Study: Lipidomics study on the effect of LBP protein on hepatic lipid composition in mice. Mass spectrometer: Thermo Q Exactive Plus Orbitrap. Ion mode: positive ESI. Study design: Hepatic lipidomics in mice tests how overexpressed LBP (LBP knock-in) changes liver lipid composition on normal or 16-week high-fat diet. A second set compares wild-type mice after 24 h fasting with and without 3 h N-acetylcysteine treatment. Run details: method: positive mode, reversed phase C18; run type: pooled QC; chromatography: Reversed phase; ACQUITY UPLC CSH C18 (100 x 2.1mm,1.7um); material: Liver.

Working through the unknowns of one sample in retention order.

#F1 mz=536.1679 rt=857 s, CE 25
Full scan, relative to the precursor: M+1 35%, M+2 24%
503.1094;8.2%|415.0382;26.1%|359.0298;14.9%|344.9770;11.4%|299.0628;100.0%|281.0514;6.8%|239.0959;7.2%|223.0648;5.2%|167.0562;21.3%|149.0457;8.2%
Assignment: Likely siloxane background ion. Estimated probability 0.95.

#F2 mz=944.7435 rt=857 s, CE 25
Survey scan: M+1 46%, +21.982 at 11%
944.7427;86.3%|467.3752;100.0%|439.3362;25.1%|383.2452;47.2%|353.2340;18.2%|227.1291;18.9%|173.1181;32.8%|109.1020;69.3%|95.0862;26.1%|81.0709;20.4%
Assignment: Fragments with one fitting formula: 109.1020 C8H13+, 95.0862 C7H11+, 81.0709 C6H9+.

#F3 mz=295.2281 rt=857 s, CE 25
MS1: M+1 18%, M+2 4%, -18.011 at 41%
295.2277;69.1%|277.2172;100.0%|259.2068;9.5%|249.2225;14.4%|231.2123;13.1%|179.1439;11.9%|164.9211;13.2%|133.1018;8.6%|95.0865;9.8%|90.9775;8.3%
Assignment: Likely formula C18H30O3 ([M+H]+, ion C18H31O3+).

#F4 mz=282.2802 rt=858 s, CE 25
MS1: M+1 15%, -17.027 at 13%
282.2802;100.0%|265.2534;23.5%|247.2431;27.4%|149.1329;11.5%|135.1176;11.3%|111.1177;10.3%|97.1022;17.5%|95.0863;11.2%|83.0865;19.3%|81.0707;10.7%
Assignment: Tentatively the lipid FA 18:1 amide (C18H35NO, [M+H]+). Estimated probability 0.63.
Assigned peaks: 282.2802: C18H36NO+ (precursor) | 247.2431: C18H31+ (H2O + NH3 lost) | 149.1329: C11H17+ (C7H19NO lost) | 135.1176: C10H15+ (C8H21NO lost) | 111.1177: C8H15+ (C10H21NO lost) | 97.1022: C7H13+ (C11H23NO lost) | 95.0863: C7H11+ (C11H25NO lost) | 83.0865: C6H11+ (C12H25NO lost) | 81.0707: C6H9+

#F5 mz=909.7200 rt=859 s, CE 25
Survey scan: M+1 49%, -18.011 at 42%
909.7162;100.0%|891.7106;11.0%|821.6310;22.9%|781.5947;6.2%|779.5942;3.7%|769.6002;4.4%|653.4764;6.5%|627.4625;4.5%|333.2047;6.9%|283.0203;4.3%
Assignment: Mass differences fit H2O to 891.7106.

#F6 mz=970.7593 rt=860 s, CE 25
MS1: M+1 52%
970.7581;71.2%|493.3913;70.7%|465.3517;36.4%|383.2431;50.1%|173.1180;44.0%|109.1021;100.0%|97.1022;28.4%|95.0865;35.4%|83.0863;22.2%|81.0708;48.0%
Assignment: Fragments with one fitting formula: 109.1021 C8H13+, 97.1022 C7H13+, 95.0865 C7H11+, 83.0863 C6H11+, 81.0708 C6H9+.

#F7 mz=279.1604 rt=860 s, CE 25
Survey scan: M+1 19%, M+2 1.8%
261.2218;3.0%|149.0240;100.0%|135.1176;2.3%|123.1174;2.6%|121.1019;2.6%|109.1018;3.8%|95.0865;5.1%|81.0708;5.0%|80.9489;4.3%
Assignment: Likely formula C16H22O4 ([M+H]+, ion C16H23O4+). Likely class: Benzene and substituted derivatives. Estimated probability 0.95.
Assigned peaks: 149.0240: C8H5O3+ (C8H18O lost) | 95.0865: C7H11+ (C9H12O4 lost) | 81.0708: C6H9+ (C10H14O4 lost)
Candidates for C16H22O4 [M+H]+, with the chance of each: Dibutyl phthalate, CCCCOC(=O)c1ccccc1C(=O)OCCCC, p=30% | Diisobutyl phthalate, CC(C)COC(=O)c1ccccc1C(=O)OCC(C)C, p=8% | not listed, p=62%

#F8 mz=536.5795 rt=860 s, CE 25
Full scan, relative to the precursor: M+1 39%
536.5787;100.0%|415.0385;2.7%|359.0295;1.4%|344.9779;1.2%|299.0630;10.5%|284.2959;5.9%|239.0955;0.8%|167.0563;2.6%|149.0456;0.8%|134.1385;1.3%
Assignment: Likely siloxane background ion. Estimated probability 0.95.

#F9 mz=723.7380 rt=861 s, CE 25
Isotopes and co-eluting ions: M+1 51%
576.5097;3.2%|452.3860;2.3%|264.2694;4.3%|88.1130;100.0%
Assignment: Fragments with one fitting formula: 88.1130 C5H14N+. Candidate ion formulas, none certain: C46H95N2O3+, score 0.60. If right, neutral C46H94N2O3, [M+H]+.

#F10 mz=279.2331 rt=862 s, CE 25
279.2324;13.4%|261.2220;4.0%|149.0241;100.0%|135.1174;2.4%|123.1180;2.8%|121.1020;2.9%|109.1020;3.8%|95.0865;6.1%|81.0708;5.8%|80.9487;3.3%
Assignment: The ion is C18H31O2+. Much of the strong signal is not assigned to this ion. The spectrum may be mixed.

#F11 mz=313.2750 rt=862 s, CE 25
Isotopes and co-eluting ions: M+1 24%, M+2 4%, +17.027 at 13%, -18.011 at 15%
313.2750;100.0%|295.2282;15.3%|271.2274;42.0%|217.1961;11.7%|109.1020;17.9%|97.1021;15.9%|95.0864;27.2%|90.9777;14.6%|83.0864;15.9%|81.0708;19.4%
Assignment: The ion is C19H37O3+. Estimated probability 0.99.
Assigned peaks: 313.2750: C19H37O3+ (precursor) | 217.1961: C16H25+ (C3H12O3 lost) | 109.1020: C8H13+ | 97.1021: C7H13+ | 95.0864: C7H11+ | 83.0864: C6H11+ | 81.0708: C6H9+

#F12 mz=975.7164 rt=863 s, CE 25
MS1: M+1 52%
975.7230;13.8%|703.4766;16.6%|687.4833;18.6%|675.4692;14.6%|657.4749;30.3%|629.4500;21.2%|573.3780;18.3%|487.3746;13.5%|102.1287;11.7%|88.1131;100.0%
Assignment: Fragments with one fitting formula: 102.1287 C6H16N+, 88.1131 C5H14N+.

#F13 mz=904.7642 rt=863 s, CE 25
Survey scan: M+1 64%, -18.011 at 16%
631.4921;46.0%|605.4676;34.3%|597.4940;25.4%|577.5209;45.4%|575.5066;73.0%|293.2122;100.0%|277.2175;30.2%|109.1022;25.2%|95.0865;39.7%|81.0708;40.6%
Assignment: The ion is C55H102NO8+. Likely class: Glycerolipids. Estimated probability 0.94.
Assigned peaks: 605.4676: C36H63NO6+• | 575.5066: C37H67O4+ | 277.2175: C18H29O2+ | 109.1022: C8H13+ | 95.0865: C7H11+ | 81.0708: C6H9+

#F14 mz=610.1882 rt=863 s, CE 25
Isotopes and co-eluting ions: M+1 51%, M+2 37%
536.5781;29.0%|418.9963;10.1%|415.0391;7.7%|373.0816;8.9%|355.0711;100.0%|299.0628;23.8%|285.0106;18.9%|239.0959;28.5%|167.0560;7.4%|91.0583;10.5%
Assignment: Likely siloxane background ion. Estimated probability 0.95.

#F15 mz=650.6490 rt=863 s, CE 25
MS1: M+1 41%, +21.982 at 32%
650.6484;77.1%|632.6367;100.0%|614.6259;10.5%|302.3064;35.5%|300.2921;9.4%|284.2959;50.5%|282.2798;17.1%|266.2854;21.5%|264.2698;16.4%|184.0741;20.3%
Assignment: Tentatively the lipid Cer 42:1;O2 (C42H83NO3, [M+H]+). Estimated probability 0.64.
Assigned peaks: 650.6484: C42H84NO3+ (precursor) | 632.6367: C42H82NO2+ (H2O lost) | 300.2921: C18H38NO2+ | 266.2854: C18H36N+ | 264.2698: C18H34N+

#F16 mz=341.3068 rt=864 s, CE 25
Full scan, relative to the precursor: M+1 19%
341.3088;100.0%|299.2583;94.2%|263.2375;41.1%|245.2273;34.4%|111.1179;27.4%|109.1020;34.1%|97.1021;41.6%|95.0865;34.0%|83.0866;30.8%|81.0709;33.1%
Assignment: Likely formula C21H40O3 ([M+H]+, ion C21H41O3+). Estimated probability 0.84.
Assigned peaks: 341.3088: C21H41O3+ (precursor) | 111.1179: C8H15+ | 109.1020: C8H13+ | 97.1021: C7H13+ | 95.0865: C7H11+ | 83.0866: C6H11+ | 81.0709: C6H9+

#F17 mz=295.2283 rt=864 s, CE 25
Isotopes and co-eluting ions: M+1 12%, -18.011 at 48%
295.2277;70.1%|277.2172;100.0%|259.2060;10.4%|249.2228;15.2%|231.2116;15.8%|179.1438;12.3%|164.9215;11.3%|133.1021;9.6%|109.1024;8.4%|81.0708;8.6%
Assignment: Likely formula C18H30O3 ([M+H]+, ion C18H31O3+).

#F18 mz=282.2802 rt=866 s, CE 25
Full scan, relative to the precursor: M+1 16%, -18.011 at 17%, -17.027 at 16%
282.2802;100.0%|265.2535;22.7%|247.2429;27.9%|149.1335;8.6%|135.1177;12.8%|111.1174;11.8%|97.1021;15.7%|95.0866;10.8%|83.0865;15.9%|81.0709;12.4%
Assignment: The ion is C18H36NO+. Likely class: Fatty Acyls. May be an in-source fragment. Estimated probability 0.99.
Assigned peaks: 282.2802: C18H36NO+ (precursor) | 149.1335: C11H17+ (C7H19NO lost) | 135.1177: C10H15+ (C8H21NO lost) | 111.1174: C8H15+ (C10H21NO lost) | 97.1021: C7H13+ (C11H23NO lost) | 95.0866: C7H11+ (C11H25NO lost) | 83.0865: C6H11+ (C12H25NO lost) | 81.0709: C6H9+

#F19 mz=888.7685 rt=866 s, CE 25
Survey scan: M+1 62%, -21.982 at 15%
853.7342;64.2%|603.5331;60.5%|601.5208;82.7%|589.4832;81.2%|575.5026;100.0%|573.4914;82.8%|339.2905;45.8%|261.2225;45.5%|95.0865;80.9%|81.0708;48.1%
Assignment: The ion is C55H102NO7+. Likely class: Glycerolipids. Estimated probability 0.96.
Assigned peaks: 853.7342: C55H97O6+ (H2O + NH3 lost) | 573.4914: C37H65O4+ | 261.2225: C18H29O+ | 95.0865: C7H11+ | 81.0708: C6H9+

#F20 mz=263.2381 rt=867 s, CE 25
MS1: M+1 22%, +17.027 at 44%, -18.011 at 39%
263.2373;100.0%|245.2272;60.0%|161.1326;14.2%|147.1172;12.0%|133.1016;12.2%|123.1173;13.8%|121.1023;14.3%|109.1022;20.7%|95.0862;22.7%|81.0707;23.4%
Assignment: Fragments with one fitting formula: 123.1173 C9H15+, 109.1022 C8H13+, 95.0862 C7H11+, 81.0707 C6H9+.

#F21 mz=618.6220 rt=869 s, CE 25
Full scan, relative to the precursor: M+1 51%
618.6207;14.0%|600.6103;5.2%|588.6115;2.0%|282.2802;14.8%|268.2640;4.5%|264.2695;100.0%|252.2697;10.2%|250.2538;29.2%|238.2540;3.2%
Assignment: The ion is C41H80NO2+.

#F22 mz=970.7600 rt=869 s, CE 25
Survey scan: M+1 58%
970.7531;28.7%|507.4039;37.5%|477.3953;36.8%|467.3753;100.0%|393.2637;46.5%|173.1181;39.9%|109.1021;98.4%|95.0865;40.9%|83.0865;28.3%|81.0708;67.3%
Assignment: Fragments with one fitting formula: 109.1021 C8H13+, 95.0865 C7H11+, 83.0865 C6H11+, 81.0708 C6H9+.

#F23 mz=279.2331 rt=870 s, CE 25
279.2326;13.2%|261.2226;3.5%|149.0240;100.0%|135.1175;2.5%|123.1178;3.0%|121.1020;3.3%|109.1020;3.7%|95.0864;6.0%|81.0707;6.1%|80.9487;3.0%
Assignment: The ion is C18H31O2+. Much of the strong signal is not assigned to this ion. The spectrum may be mixed.

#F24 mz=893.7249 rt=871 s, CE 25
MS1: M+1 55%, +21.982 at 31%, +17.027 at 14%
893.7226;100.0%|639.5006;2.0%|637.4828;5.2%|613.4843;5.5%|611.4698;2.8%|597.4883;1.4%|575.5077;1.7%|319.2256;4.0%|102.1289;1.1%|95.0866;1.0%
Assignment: Ion formula probably C55H98NaO7+.
Assigned peaks: 893.7226: C55H98NaO7+ (precursor) | 639.5006: C39H68NaO5+ | 613.4843: C37H66NaO5+ | 597.4883: C37H66NaO4+ | 95.0866: C7H11+

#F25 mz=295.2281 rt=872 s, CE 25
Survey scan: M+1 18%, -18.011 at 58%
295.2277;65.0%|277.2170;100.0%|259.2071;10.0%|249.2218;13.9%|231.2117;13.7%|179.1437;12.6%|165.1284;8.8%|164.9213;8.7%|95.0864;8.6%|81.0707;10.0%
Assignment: The ion is C18H31O3+.

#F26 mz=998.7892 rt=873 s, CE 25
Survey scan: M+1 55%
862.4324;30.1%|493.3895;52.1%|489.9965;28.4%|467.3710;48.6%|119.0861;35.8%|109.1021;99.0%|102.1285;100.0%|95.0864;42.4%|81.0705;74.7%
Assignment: Tentatively the lipid Hex2Cer 45:1;O2 (C57H109NO13, [M+H-H2O]+). Estimated probability 0.62.
Assigned peaks: 467.3710: C35H47+ | 119.0861: C9H11+ | 109.1021: C8H13+ | 102.1285: C6H16N+ | 95.0864: C7H11+ | 81.0705: C6H9+

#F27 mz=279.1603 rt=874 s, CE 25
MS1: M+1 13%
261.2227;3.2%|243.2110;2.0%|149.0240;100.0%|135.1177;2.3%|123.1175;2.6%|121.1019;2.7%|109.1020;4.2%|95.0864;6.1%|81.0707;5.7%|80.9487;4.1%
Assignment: Likely formula C16H22O4 ([M+H]+, ion C16H23O4+). Likely class: Benzene and substituted derivatives. Estimated probability 0.95.
Assigned peaks: 149.0240: C8H5O3+ (C8H18O lost) | 109.1020: C8H13+ (C8H10O4 lost) | 95.0864: C7H11+ (C9H12O4 lost) | 81.0707: C6H9+ (C10H14O4 lost)
Candidates for C16H22O4 [M+H]+, with the chance of each: Dibutyl phthalate, CCCCOC(=O)c1ccccc1C(=O)OCCCC, p=30% | Diisobutyl phthalate, CC(C)COC(=O)c1ccccc1C(=O)OCC(C)C, p=8% | not listed, p=62%

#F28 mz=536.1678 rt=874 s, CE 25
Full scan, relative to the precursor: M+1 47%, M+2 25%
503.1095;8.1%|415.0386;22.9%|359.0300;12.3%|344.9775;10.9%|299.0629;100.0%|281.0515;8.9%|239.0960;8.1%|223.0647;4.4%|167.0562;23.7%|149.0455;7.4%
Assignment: Likely siloxane background ion. Estimated probability 0.95.

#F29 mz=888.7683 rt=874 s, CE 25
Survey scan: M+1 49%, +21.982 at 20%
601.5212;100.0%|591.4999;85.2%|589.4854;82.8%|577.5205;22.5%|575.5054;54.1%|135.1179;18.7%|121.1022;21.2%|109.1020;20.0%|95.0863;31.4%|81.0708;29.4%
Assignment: The ion is C55H102NO7+.

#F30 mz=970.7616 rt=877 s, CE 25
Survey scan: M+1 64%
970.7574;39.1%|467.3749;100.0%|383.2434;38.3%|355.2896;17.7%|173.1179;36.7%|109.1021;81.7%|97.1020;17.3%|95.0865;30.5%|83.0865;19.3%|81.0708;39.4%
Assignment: Fragments with one fitting formula: 109.1021 C8H13+, 97.1020 C7H13+, 95.0865 C7H11+, 83.0865 C6H11+, 81.0708 C6H9+.

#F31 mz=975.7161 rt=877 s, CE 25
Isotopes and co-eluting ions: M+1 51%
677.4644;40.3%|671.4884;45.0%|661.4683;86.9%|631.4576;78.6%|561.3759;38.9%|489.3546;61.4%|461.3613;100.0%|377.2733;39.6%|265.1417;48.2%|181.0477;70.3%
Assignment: Unassigned.

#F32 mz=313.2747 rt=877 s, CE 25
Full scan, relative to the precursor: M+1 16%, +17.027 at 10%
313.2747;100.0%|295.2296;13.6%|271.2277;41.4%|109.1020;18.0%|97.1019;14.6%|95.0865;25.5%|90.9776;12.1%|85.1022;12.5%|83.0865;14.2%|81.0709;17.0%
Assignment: The ion is C19H37O3+. May be an in-source fragment. Estimated probability 0.99.
Assigned peaks: 313.2747: C19H37O3+ (precursor) | 109.1020: C8H13+ | 97.1019: C7H13+ | 95.0865: C7H11+ | 85.1022: C6H13+ | 83.0865: C6H11+ | 81.0709: C6H9+

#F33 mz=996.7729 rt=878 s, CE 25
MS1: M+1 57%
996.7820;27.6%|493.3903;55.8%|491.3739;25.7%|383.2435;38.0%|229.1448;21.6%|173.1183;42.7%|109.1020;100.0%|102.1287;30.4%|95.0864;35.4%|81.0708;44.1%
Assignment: Fragments with one fitting formula: 109.1020 C8H13+, 102.1287 C6H16N+, 95.0864 C7H11+, 81.0708 C6H9+.

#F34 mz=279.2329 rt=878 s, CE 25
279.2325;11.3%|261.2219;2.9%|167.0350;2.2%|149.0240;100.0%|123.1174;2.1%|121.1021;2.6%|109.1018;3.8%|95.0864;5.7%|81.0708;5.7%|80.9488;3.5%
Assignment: The ion is C18H31O2+. A better scan would help confirm this. Much of the strong signal is not assigned to this ion. The spectrum may be mixed.
